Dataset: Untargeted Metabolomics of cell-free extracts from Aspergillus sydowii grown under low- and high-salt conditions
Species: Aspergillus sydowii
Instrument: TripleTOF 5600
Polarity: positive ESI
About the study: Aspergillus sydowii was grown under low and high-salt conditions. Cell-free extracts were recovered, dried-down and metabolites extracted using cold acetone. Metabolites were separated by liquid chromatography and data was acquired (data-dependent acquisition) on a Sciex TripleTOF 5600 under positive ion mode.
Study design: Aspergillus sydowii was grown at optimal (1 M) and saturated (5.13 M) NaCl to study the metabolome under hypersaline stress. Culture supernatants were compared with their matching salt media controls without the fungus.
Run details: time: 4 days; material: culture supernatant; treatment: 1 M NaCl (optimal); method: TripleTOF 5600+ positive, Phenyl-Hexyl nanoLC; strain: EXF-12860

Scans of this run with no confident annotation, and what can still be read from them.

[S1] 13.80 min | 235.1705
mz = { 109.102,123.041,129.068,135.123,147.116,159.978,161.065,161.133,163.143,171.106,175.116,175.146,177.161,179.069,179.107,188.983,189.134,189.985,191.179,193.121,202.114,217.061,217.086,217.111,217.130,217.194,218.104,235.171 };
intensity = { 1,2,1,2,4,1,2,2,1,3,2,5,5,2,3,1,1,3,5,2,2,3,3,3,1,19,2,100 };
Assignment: Ion formula probably C15H23O2+.

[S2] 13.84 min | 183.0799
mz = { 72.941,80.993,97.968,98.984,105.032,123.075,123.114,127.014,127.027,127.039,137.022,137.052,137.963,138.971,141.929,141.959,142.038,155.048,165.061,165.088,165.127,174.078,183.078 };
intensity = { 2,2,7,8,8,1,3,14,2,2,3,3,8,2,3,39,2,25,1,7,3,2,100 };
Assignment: Ion formula probably C6H16O4P+. The call may need more than this one scan.

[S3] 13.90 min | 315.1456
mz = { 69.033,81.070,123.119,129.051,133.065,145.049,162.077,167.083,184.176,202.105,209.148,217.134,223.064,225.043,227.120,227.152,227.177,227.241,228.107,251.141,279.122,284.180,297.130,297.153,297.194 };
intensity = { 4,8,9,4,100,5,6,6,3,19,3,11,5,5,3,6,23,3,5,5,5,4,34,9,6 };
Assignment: Ion C15H23O7+, likely [M+H]+ of C15H22O7; structure open. This scan alone may not settle the call.
Peak assignments: 279.122: C15H19O5+ loss of 2 H2O; 145.049: C6H9O4+ loss of C9H14O3; 133.065: C9H9O+ loss of C6H14O6; 81.070: C6H9+; 69.033: C4H5O+
Chance of each structure for C15H22O7 [M+H]+: [(2S,3R,4R,5R)-2,3,4,5,6-pentahydroxyhexyl] 4-ethylbenzoate, CCc1ccc(C(=O)OCC(O)C(O)C(O)C(O)CO)cc1 (0.24); other (0.76)
